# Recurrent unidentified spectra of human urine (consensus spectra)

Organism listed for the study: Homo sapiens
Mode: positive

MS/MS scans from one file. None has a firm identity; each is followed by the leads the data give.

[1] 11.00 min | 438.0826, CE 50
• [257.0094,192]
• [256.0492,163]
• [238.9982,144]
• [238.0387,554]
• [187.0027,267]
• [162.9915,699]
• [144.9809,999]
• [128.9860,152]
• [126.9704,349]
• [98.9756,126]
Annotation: Reads as calcium adduct ion (CaC12H27O12Cl+).

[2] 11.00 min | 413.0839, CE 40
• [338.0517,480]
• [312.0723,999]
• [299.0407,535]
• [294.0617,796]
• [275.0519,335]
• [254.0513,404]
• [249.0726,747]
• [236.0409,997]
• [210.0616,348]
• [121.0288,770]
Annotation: Neutral losses: C2H5NO2 to 338.0517. Ranked ion formulas (unconfirmed): C17H21N2O6S2+ (score 0.60, explains 100%); C16H17N2O11+ (score 0.13, explains 100%). If right, neutral C17H20N2O6S2, [M+H]+. If C17H21N2O6S2+: assigned ions: 338.0517 C15H16NO4S2+, 312.0723 C14H18NO3S2+, 299.0407 C13H15O4S2+, 294.0617 C14H16NO2S2+, 275.0519 C10H15N2O3S2+, 249.0726 C9H17N2O2S2+, 236.0409 C8H14NO3S2+, 210.0616 C7H16NO2S2+, 121.0288 C7H5O2+. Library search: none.

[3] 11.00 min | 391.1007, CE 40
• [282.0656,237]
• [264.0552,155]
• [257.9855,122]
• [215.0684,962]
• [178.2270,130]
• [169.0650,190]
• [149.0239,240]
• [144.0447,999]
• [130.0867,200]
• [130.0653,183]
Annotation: Ion formula probably C17H20NaO9+. A better scan would help confirm this. Much of the strong signal is not assigned to this ion.

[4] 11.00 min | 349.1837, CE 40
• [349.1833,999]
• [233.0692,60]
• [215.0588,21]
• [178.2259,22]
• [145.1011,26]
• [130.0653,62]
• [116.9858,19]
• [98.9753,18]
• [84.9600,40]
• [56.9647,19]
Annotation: By mass alone: 145.1011 C11H13+, 130.0653 C9H8N+. No formula scored well. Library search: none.

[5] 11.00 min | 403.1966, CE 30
• [375.0846,154]
• [227.1256,76]
• [209.1538,999] C13H21O2+ (C6H10O7 lost)
• [191.1433,467] C13H19O+
• [163.1481,93] C12H19+
• [153.0914,166] C9H13O2+
• [151.1116,126] C10H15O+
• [149.0963,723] C10H13O+
• [125.0963,386] C8H13O+
• [99.0804,85] C6H11O+
Annotation: Ion C19H31O9+, likely [M+H]+ of C19H30O9; structure open.

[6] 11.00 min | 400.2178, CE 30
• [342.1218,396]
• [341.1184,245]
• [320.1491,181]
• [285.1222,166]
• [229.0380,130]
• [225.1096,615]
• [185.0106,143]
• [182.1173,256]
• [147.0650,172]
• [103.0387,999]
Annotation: Ion formula probably C16H34NO10+. The call may need more than this one scan.

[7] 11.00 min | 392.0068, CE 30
• [289.0628,85]
• [285.9804,141] C13H7Cl2NNaO+ (C3H6O4 lost)
• [275.9956,258] C12H9Cl2NNaO+ (C4H4O4 lost)
• [269.9846,214] C13H7Cl2NNa+ (C3H6O5 lost)
• [257.9850,320] C12H7Cl2NNa+ (C4H6O5 lost)
• [216.1381,227]
• [199.0963,75]
• [149.0233,159] C8H5O3+
• [148.1117,65]
• [144.0445,999] C9H6NO+
Annotation: Ion formula probably C16H13Cl2NNaO5+.

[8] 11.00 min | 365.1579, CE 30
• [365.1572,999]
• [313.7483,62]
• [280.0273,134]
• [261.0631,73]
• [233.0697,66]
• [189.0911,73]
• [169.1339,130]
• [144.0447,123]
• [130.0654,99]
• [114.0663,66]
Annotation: Composition C14H30KO8+; not identified further. This ion alone may not settle the call.

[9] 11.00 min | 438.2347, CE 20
• [395.2480,124]
• [394.2447,815] C19H32N5O4+ (CO2 lost)
• [295.1762,270] C14H23N4O3+ (C6H9NO3 lost)
• [281.1605,130] C13H21N4O3+ (C7H11NO3 lost)
• [264.1535,71]
• [263.1499,775]
• [263.0888,66]
• [235.1549,749]
• [221.1114,72]
• [220.1076,999] C11H14N3O2+
Annotation: Ion formula probably C20H32N5O6+.

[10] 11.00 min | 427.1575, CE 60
• [150.0775,999] C6H8N5+
Annotation: Ion formula probably C16H23N6O8+.
Candidates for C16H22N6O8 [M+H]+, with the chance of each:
  CC(O)C(NC(=O)N(C)c1ncnc2c1ncn2C1OC(CO)C(O)C1O)C(=O)O, p=0.26
  CN(C(=O)NC1OCC(O)C1O)c1ncnc2c1ncn2C1OC(CO)C(O)C1O, p=0.08
  something else, p=0.66

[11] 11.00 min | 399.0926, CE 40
• [223.0603,999] C11H11O5+ (C6H8O6 lost)
• [144.0446,33]
Annotation: Ion C17H19O11+, likely [M+H]+ of C17H18O11; structure open.

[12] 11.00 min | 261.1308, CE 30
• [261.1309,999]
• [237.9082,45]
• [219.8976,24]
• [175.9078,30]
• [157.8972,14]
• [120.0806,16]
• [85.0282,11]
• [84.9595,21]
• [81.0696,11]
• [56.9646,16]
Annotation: By mass alone: 120.0806 C8H10N+, 81.0696 C6H9+. No formula scored well. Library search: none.

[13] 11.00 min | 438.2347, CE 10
• [438.2347,514] precursor
• [395.2479,147]
• [394.2447,999] C19H32N5O4+ (CO2 lost)
• [263.1499,112]
• [220.1076,39]
Annotation: Ion C20H32N5O6+, likely [M+H]+ of C20H31N5O6; structure open.

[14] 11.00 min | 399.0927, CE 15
• [399.0932,712] precursor
• [223.0943,97]
• [223.0603,999] C11H11O5+ (C6H8O6 lost)
Annotation: Ion formula probably C17H19O11+.

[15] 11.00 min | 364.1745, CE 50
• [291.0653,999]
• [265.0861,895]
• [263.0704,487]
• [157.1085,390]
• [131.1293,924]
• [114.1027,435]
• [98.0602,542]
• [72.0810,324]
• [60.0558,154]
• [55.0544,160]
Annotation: Ion formula probably C19H26NO6+. Possibly formed in the source.

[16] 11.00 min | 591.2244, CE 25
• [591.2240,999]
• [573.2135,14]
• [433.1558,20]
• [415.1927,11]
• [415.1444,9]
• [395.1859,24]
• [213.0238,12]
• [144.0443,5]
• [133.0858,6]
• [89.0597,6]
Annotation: Neutral losses: H2O to 573.2135, C6H8O6 to 415.1927. By mass alone: 144.0443 C9H6NO+, 133.0858 C6H13O3+, 89.0597 C4H9O2+. No formula scored well. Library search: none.

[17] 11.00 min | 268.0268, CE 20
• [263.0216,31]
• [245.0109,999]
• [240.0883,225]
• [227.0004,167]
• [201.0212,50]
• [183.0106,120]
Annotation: Reads as iron adduct ion (FeC7H17N2O3Cl+).

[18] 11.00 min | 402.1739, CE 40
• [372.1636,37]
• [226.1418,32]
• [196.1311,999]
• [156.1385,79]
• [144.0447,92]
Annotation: Ranked ion formulas (unconfirmed): C16H29NNaO9+ (score 0.61, explains 95%). If right, neutral C16H29NO9, [M+Na]+. If C16H29NNaO9+: peaks explained: 196.1311 C9H19NNaO2+, 156.1385 C9H18NO+, 144.0447 C9H6NO+. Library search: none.

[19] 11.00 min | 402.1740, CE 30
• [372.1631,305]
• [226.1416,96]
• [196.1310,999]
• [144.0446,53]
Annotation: Neutral losses: CH2O to 372.1631. Ranked ion formulas (unconfirmed): C16H29NNaO9+ (score 0.48, explains 92%). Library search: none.

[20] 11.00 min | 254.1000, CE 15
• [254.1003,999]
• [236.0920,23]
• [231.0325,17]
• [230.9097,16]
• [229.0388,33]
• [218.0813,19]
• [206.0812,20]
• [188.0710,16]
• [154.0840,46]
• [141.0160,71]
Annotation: Ion C10H17NNaO5+, likely [M+Na]+ of C10H17NO5; structure open.

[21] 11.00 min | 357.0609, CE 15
• [352.0341,108]
• [334.0236,495]
• [316.0128,173]
• [306.0287,236]
• [288.0183,196]
• [278.0499,331]
• [269.0446,232] C8H17N2O2S3+ (C3H4O3 lost)
• [163.1232,135] C10H15N2+ (CH6O5S3 lost)
• [162.0552,700] C9H8NO2+ (C2H13NO3S3 lost)
• [144.0446,999] C9H6NO+
Annotation: Ion C11H21N2O5S3+, likely [M+H]+ of C11H20N2O5S3; structure open. Likely class: Carboxylic acids and derivatives. A better scan would help confirm this.
Candidates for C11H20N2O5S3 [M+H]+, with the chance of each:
  CC(=O)NC(CSC(=S)NCCCCS(C)(=O)=O)C(=O)O (in silico), p=0.13
  something else, p=0.87

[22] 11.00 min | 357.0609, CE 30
• [288.0181,119]
• [278.0338,253] C10H16NO2S3+ (CH5NO3 lost)
• [260.0231,235] C10H14NOS3+ (CH7NO4 lost)
• [236.0232,310] C8H14NOS3+ (C3H7NO4 lost)
• [218.0128,118]
• [163.1232,110] C10H15N2+ (CH6O5S3 lost)
• [162.0551,377] C9H8NO2+ (C2H13NO3S3 lost)
• [144.9809,158]
• [144.0445,999] C9H6NO+
• [118.0653,162] C8H8N+
Annotation: Ion C11H21N2O5S3+, likely [M+H]+ of C11H20N2O5S3; structure open. A better scan would help confirm this.
Candidates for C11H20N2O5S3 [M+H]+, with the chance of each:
  CC(=O)NC(CSC(=S)NCCCCS(C)(=O)=O)C(=O)O (in silico), p=0.13
  something else, p=0.87

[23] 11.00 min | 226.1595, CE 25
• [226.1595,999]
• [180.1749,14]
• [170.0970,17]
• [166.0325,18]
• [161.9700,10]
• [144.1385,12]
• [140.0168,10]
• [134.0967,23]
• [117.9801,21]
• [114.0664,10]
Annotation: Composition C16H20N+; not identified further. A better scan would help confirm this.

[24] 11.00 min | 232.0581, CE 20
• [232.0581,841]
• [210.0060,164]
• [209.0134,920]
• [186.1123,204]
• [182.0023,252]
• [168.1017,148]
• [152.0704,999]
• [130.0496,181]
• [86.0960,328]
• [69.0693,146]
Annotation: By mass alone: 152.0704 C8H10NO2+, 130.0496 C5H8NO3+. No formula scored well. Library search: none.

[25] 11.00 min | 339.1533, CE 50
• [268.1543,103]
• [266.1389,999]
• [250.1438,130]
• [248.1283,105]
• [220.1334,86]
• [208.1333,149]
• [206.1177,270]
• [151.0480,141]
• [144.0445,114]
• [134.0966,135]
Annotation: By mass alone: 134.0966 C9H12N+. No formula scored well. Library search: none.

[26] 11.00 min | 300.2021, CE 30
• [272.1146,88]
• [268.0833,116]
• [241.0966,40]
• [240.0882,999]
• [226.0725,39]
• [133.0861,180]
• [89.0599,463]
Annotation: Ion formula probably C12H30NO7+. The call may need more than this one scan. Much of the strong signal is not assigned to this ion.

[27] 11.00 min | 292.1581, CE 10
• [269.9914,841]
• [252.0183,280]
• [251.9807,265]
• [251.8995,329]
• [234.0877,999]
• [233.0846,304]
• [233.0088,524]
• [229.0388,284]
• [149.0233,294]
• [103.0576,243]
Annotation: Ion formula probably C13H26NO4S+. A better scan would help confirm this. Much of the strong signal is not assigned to this ion.

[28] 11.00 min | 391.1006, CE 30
• [275.0422,38]
• [257.9852,52]
• [256.9772,34]
• [255.9956,81]
• [248.0098,34]
• [215.0682,999] C11H12NaO3+ (C6H8O6 lost)
• [208.0283,47]
• [149.0236,65] C8H5O3+
• [144.0446,290]
• [130.0653,44]
Annotation: Ion formula probably C17H20NaO9+. A better scan would help confirm this.

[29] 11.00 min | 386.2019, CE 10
• [386.2019,999] precursor
• [356.1632,26]
• [355.1598,228] C14H27O10+ (CH5N lost)
• [310.1575,8]
• [309.1542,84] C13H25O8+ (C2H7NO2 lost)
• [279.1437,61] C12H23O7+ (C3H9NO3 lost)
• [235.1174,23] C10H19O6+ (C5H13NO4 lost)
• [191.0911,15] C8H15O5+ (C7H17NO5 lost)
• [147.0648,14] C6H11O4+
• [103.0386,40] C4H7O3+
Annotation: Tentatively COC(=O)COCCOCCOCCOCCOCCOCC(=O)O (C15H28O10, [M+NH4]+).
Candidates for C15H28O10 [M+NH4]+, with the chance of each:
  COC(=O)COCCOCCOCCOCCOCCOCC(=O)O, p=0.58
  something else, p=0.42

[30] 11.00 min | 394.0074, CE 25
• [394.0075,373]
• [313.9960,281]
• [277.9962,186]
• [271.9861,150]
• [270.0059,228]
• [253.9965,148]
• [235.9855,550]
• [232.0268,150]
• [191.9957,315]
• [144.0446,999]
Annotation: Ranked ion formulas (unconfirmed): C14H9N3O9P+ (score 0.36, explains 87%). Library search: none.

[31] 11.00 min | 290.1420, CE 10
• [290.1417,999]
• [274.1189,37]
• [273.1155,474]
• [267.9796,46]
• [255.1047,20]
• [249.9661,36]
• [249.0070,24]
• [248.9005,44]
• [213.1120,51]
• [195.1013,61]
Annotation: Neutral losses: NH3 to 273.1155. Ranked ion formulas (unconfirmed): C13H24NO4S+ (score 0.71, explains 43%); C16H21ClN3+ (score 0.08, explains 22%). If C13H24NO4S+: fragments: 273.1155 C13H21O4S+, 255.1047 C13H19O3S+, 213.1120 C11H17O4+, 195.1013 C11H15O3+. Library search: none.

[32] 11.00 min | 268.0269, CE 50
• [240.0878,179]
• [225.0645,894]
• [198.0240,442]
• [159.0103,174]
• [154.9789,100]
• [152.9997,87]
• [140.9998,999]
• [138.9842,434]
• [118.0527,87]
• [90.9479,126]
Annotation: Reads as iron adduct ion (FeC7H17N2O3Cl+).

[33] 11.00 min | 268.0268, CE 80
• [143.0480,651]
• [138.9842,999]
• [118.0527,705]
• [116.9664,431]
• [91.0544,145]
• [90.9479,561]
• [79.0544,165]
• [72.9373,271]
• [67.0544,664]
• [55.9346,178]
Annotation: Reads as iron adduct ion (FeC7H17N2O3Cl+). A better scan would help confirm this.

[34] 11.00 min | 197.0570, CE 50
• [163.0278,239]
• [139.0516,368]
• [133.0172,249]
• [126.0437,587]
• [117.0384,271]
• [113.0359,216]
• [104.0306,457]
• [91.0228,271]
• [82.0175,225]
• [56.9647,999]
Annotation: No formula scored well. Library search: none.
